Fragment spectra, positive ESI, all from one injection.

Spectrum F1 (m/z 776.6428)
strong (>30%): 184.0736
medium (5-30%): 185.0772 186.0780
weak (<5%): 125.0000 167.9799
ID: A weak lead: PC O-36:1, C44H88NO7P, [M+H]+. What was isolated is the M+2 isotope of that ion. tR 23.4 min.

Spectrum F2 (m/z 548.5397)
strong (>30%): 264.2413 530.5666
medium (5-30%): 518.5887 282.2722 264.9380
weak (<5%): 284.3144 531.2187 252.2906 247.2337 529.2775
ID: Composition C36H70NO2+; not identified further. This scan alone may not settle the call. Some main peaks are unassigned, so the spectrum may be mixed. tR 22.8 min.

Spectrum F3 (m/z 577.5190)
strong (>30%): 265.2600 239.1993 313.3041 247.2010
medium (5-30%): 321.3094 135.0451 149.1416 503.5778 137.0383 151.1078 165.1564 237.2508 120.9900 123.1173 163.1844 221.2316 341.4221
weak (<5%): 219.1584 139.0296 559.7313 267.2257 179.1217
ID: Composition C37H69O4+; not identified further. This scan alone may not settle the call. Some main peaks are unassigned, so the spectrum may be mixed. tR 23.7 min.

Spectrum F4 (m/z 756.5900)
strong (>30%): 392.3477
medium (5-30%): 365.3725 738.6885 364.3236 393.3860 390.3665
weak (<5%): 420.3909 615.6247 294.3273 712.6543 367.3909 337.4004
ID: Composition C43H83NO7P+; not identified further. This scan alone may not settle the call. tR 23.7 min.

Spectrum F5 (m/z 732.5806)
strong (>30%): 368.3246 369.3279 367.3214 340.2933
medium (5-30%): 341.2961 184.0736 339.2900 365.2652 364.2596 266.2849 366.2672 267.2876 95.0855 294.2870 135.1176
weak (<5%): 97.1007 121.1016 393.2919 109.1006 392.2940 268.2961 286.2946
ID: Ion formula probably C41H81NO7P+. What was isolated is the M+2 isotope of that ion. tR 23.3 min.

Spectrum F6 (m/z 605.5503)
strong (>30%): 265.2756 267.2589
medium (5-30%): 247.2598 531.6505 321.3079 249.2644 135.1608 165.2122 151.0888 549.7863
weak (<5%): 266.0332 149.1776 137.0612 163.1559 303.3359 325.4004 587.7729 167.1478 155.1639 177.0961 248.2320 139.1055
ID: Composition C39H73O4+; not identified further. This scan alone may not settle the call. Some main peaks are unassigned, so the spectrum may be mixed. tR 22.8 min.

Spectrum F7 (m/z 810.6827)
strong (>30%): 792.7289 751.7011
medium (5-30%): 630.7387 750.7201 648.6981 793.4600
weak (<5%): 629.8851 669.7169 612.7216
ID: Composition C48H92NO8+; not identified further. This scan alone may not settle the call. Some main peaks are unassigned, so the spectrum may be mixed. tR 23.8 min.

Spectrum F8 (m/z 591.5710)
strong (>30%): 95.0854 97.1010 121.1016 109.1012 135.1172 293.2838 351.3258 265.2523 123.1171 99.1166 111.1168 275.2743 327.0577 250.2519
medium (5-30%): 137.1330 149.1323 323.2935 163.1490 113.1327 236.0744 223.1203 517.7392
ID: Peaks explained: 121.1016 C9H13+, 97.1010 C7H13+, 95.0854 C7H11+. Ion formula probably C39H75O3+. tR 23.4 min.

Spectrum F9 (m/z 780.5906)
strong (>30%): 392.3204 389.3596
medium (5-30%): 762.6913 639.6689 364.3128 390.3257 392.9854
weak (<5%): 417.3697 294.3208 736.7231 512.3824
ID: Composition C45H83NO7P+; not identified further. Likely class: Glycerophospholipids. This scan alone may not settle the call. tR 23.0 min.

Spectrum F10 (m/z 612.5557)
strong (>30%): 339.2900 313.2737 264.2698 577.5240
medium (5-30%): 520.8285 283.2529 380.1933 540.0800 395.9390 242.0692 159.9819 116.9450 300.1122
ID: Ion formula probably C37H74NO5+. This scan alone may not settle the call. tR 23.7 min.

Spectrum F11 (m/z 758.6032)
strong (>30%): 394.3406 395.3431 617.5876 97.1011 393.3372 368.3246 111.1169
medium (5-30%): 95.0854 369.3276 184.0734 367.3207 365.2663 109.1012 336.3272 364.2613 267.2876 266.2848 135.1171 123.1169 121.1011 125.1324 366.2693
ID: Ion formula probably C43H85NO7P+. This scan alone may not settle the call. tR 23.5 min.

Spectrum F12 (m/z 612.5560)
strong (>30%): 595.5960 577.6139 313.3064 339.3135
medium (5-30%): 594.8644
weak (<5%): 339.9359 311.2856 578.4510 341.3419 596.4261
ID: Ion formula probably C37H74NO5+. Some main peaks are unassigned, so the spectrum may be mixed. tR 23.5 min.

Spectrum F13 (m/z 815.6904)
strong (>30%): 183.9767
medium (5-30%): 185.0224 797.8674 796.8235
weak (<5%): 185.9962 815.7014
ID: Ion formula probably C47H94N2O6P+. What was isolated is the M+2 isotope of that ion. tR 23.5 min.

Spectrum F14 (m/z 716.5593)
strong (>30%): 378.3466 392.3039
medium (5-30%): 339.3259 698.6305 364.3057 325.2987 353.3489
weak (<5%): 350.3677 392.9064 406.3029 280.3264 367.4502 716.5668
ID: Composition C40H79NO7P+; not identified further. This scan alone may not settle the call. tR 22.9 min.

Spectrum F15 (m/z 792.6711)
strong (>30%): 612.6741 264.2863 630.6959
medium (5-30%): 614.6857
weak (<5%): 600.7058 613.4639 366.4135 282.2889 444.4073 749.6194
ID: Composition C48H90NO7+; not identified further. This scan alone may not settle the call. tR 23.8 min.

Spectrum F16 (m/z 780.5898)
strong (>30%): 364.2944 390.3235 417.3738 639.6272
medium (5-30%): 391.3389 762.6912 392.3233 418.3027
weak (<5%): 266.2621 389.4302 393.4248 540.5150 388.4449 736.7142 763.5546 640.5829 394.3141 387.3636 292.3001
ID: Ion formula probably C45H83NO7P+. tR 22.9 min.

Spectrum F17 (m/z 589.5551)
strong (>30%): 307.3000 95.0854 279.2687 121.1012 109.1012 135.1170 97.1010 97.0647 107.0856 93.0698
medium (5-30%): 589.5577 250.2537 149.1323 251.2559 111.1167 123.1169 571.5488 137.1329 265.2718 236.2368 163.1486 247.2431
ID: Fragments: 307.3000 C21H39O+, 279.2687 C19H35O+, 135.1170 C10H15+, 121.1012 C9H13+, 109.1012 C8H13+, 95.0854 C7H11+. C39H73O3+; most likely C39H72O3 as [M+H]+. No structure assigned. tR 23.3 min.

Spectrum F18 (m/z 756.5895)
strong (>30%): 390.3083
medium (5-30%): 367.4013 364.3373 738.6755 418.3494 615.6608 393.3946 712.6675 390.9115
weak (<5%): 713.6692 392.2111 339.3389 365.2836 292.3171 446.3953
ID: Composition C43H83NO7P+; not identified further. This scan alone may not settle the call. tR 23.4 min.

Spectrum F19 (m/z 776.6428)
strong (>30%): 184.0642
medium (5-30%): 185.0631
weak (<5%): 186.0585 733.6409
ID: Ion formula probably C44H89NO7P+. What was isolated is the M+2 isotope of that ion. tR 23.4 min.

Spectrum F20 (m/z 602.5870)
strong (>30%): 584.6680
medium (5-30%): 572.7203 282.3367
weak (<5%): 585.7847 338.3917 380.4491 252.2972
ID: Reads as inorganic or metal-containing ion. tR 23.8 min.

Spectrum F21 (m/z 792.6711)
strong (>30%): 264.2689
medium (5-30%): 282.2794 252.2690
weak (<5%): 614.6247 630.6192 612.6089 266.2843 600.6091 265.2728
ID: Assigned ions: 282.2794 C18H36NO+, 264.2689 C18H34N+, 252.2690 C17H34N+. Probably HexCer 42:2;O2, C48H91NO8, as [M+H-H2O]+. tR 23.8 min.

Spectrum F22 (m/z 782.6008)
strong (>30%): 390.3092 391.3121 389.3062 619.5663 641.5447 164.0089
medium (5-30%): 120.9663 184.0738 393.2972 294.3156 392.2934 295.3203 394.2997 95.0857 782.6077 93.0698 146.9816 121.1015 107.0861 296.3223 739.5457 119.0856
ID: Small ions: 121.1015 C9H13+, 95.0857 C7H11+, 93.0698 C7H9+. tR 23.1 min.

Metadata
Species: Homo sapiens
Acquired on: LTQ Orbitrap Velos
Material: cultured cells (lipid extract)
Strain: HEK293T cell line
Genotype: ZIKV NS4B expression
Method: positive ion mode lipidomics, LC-MS/MS
Project: A global lipid map defines a network essential for Zika virus replication
MassIVE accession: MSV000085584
